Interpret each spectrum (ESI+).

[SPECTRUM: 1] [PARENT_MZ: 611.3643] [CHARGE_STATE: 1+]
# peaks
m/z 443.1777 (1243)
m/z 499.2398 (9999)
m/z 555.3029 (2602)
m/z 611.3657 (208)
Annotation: Ion formula probably C40H52O3P+. Likely class: Benzene and substituted derivatives. Estimated probability 0.66. Elutes at 16.3 min.
Peak formulas, by exact mass: 443.1777: C28H28O3P+; 499.2398: C32H36O3P+; 555.3029: C36H44O3P+ (C4H8 lost); 611.3657: C40H52O3P+ (precursor)
Ranked candidates for C40H51O3P [M+H]+: CC(C)(C)c1ccc(OP(Oc2ccc(-c3ccccc3)cc2)Oc2ccc(C(C)(C)C)cc2C(C)(C)C)c(C(C)(C)C)c1 (in silico), p=10%; something else, p=90%

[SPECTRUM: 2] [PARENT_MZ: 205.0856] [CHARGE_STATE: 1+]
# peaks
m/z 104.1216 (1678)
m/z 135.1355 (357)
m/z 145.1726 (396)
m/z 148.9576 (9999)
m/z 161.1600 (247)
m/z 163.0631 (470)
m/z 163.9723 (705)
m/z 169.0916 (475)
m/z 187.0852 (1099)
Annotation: Ion formula probably C12H13O3+. Some main peaks are unassigned, so the spectrum may be mixed. Elutes at 15.6 min.

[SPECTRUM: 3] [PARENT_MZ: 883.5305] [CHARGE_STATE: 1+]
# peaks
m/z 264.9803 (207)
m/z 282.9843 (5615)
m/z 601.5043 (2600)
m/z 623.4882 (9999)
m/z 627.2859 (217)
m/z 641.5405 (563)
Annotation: C45H81NaO13P+; most likely C45H81O13P as [M+Na]+. No structure assigned. Likely class: Glycerophospholipids. This scan alone may not settle the call. Estimated probability 0.82. Elutes at 15.8 min.
Peak formulas, by exact mass: 601.5043: C35H69O7+; 623.4882: C37H67O7+

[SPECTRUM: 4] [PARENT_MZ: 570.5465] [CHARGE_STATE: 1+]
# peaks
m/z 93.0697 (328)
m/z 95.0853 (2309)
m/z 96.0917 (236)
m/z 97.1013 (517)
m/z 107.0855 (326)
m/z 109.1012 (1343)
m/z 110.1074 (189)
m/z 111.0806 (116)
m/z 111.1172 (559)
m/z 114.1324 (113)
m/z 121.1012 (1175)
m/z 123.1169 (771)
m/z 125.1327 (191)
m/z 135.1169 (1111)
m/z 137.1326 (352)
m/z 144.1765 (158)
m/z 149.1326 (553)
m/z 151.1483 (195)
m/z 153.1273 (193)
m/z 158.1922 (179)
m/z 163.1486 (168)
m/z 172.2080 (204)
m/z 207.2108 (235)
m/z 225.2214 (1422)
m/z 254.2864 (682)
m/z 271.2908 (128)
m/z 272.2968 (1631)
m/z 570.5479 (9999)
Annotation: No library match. Formula: undetermined. Small ions: 163.1486 C12H19+, 153.1273 C10H17O+, 151.1483 C11H19+, 149.1326 C11H17+, 137.1326 C10H17+, 135.1169 C10H15+, 125.1327 C9H17+, 123.1169 C9H15+, 121.1012 C9H13+, 111.1172 C8H15+, 111.0806 C7H11O+, 109.1012 C8H13+, 107.0855 C8H11+, 97.1013 C7H13+, 95.0853 C7H11+, 93.0697 C7H9+. Elutes at 16.1 min.

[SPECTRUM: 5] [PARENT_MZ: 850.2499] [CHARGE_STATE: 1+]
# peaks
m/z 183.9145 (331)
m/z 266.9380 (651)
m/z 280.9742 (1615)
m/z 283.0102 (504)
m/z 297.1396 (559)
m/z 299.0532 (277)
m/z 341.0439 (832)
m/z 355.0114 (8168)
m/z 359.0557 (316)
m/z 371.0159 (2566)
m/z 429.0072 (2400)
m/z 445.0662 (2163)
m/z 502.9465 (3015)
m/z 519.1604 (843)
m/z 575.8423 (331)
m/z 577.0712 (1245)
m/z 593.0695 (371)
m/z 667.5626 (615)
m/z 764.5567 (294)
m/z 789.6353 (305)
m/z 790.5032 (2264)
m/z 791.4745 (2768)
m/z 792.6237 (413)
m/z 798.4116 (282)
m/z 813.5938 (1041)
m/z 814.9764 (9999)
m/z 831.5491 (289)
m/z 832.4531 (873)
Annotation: Likely siloxane background ion. This scan alone may not settle the call. Estimated probability 0.93. Elutes at 15.6 min.

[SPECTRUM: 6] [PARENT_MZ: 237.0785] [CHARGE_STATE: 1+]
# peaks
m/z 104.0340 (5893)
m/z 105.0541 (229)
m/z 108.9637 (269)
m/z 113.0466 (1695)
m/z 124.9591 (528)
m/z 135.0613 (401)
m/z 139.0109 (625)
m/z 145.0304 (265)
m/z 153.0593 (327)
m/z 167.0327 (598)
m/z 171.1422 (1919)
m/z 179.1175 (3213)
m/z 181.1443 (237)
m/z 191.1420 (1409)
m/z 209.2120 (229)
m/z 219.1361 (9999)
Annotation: Ion formula probably C12H14ClN2O+. This scan alone may not settle the call. Some main peaks are unassigned, so the spectrum may be mixed. Elutes at 16.5 min.

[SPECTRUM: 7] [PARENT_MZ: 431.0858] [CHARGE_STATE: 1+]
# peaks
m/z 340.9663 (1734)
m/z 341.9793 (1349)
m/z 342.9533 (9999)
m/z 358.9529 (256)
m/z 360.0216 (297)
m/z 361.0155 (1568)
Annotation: Likely inorganic or metal-containing ion. This scan alone may not settle the call. Estimated probability 0.78. Elutes at 16.2 min.

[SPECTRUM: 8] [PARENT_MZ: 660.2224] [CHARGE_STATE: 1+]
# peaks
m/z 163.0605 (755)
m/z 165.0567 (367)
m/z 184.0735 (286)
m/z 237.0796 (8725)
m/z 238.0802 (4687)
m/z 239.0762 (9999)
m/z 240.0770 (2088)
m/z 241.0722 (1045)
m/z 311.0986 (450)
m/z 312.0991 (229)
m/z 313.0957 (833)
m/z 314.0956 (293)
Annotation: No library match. Formula: undetermined. Elutes at 16.5 min.

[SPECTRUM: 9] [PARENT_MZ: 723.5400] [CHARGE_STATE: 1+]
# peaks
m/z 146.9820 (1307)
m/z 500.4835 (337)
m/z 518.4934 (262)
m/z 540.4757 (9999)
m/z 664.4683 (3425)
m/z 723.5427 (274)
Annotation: Tentatively the lipid SM 34:2;O2 (C39H77N2O6P, [M+Na]+). Estimated probability 0.54. Elutes at 16.4 min.
Peak formulas, by exact mass: 146.9820: C2H5NaO4P+; 664.4683: C36H68NNaO6P+ (C3H9N lost); 723.5427: C39H77N2NaO6P+ (precursor)

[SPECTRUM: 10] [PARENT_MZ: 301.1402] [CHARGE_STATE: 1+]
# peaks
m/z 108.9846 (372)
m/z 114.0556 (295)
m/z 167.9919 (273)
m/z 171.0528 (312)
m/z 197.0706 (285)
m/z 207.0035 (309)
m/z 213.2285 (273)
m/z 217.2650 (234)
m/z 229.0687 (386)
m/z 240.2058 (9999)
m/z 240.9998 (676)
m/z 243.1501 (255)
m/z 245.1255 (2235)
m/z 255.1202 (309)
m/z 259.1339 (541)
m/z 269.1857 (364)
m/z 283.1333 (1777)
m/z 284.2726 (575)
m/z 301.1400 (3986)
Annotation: Ion formula probably C16H22NaO4+. This scan alone may not settle the call. Elutes at 15.6 min.

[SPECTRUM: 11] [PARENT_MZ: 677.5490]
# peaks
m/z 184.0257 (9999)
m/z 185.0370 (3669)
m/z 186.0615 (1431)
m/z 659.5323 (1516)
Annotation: Ion formula probably C37H76N2O6P+. What was isolated is the M+2 isotope of that ion. Elutes at 16.0 min.

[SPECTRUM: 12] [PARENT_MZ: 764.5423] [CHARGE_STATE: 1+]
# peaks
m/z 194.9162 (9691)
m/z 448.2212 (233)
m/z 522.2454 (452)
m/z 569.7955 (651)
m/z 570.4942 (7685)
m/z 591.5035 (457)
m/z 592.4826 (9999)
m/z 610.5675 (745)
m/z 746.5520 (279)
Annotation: Ion formula probably C40H79NO10P+. Elutes at 16.0 min.

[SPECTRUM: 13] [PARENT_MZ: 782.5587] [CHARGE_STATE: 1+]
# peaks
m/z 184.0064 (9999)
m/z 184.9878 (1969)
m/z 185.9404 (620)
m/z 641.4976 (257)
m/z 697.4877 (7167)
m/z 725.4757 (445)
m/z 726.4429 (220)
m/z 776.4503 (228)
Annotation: Tentatively the lipid PC 36:5 (C44H79NO8P, [M]+). What was isolated is the M+2 isotope of that ion. Estimated probability 0.54. Elutes at 16.1 min.

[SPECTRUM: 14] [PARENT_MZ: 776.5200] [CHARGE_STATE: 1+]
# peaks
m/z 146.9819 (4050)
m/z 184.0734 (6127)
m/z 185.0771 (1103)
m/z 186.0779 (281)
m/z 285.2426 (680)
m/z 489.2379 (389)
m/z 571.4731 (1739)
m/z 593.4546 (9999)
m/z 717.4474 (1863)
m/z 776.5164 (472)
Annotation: Tentatively the lipid PC 34:4 (C42H76NO8P, [M+Na]+). Estimated probability 0.53. Elutes at 16.5 min.
Peak formulas, by exact mass: 146.9819: C2H5NaO4P+; 285.2426: C17H33O3+; 571.4731: C37H63O4+; 717.4474: C39H67NaO8P+ (C3H9N lost); 776.5164: C42H76NNaO8P+ (precursor)

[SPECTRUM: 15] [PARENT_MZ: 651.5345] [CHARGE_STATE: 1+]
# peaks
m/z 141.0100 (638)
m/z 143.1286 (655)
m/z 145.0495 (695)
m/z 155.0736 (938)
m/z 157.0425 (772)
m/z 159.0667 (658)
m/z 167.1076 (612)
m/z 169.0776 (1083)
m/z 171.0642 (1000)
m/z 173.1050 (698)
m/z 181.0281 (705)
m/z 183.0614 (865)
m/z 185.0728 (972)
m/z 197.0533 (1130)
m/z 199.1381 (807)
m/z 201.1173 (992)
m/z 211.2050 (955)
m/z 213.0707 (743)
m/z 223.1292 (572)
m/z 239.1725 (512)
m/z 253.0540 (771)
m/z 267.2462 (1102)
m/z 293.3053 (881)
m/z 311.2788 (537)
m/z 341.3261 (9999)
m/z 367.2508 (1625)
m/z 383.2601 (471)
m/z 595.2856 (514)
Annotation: Ion formula C43H71O4+; adduct and structure open. This scan alone may not settle the call. Some main peaks are unassigned, so the spectrum may be mixed. Elutes at 16.6 min.

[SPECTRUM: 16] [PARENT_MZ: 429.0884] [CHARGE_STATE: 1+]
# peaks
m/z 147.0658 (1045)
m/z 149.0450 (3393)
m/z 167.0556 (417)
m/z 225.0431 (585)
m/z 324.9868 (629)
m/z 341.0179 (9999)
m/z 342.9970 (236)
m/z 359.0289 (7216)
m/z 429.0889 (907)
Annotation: Likely siloxane background ion. Estimated probability 0.95. Elutes at 16.2 min.

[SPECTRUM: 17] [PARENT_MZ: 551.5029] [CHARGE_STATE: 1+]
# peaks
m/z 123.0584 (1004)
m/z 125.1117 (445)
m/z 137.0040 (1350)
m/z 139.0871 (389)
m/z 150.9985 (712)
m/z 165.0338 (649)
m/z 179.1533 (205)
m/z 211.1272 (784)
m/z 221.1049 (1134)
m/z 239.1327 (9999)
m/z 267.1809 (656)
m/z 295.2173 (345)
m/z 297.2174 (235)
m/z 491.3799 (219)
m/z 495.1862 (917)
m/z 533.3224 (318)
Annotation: Ion formula C35H67O4+; adduct and structure open. This scan alone may not settle the call. Some main peaks are unassigned, so the spectrum may be mixed. Elutes at 16.5 min.

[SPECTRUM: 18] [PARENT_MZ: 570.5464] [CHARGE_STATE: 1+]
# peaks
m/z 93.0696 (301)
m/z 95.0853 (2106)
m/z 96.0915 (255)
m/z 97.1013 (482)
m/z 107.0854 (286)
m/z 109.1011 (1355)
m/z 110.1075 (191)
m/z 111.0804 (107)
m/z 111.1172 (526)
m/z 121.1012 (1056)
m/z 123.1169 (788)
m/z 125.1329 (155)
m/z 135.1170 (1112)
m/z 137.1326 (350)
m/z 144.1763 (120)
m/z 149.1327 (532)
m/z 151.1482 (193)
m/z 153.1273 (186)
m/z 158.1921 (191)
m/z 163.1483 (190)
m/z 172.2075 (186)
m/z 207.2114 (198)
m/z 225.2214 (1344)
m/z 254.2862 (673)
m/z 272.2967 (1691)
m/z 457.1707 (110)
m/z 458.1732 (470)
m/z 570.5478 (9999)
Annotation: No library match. Formula: undetermined. Small ions: 163.1483 C12H19+, 153.1273 C10H17O+, 151.1482 C11H19+, 149.1327 C11H17+, 137.1326 C10H17+, 135.1170 C10H15+, 125.1329 C9H17+, 123.1169 C9H15+, 121.1012 C9H13+, 111.1172 C8H15+, 111.0804 C7H11O+, 109.1011 C8H13+, 107.0854 C8H11+, 97.1013 C7H13+, 95.0853 C7H11+, 93.0696 C7H9+. Elutes at 15.6 min.

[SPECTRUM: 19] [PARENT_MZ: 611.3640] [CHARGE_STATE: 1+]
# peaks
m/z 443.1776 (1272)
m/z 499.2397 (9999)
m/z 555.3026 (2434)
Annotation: Ion formula probably C40H52O3P+. Likely class: Benzene and substituted derivatives. Estimated probability 0.66. Elutes at 15.7 min.
Peak formulas, by exact mass: 443.1776: C28H28O3P+; 499.2397: C32H36O3P+; 555.3026: C36H44O3P+ (C4H8 lost)
Ranked candidates for C40H51O3P [M+H]+: CC(C)(C)c1ccc(OP(Oc2ccc(-c3ccccc3)cc2)Oc2ccc(C(C)(C)C)cc2C(C)(C)C)c(C(C)(C)C)c1 (in silico), p=10%; something else, p=90%

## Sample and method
Organism or sample type: Homo sapiens
MS platform: LTQ Velos ETD
Study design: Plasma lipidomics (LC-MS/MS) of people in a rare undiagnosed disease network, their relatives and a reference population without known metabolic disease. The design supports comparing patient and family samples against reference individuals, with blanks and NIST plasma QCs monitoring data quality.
Method: LC-MS/MS lipidomics positive mode
Material: blood plasma
Clinical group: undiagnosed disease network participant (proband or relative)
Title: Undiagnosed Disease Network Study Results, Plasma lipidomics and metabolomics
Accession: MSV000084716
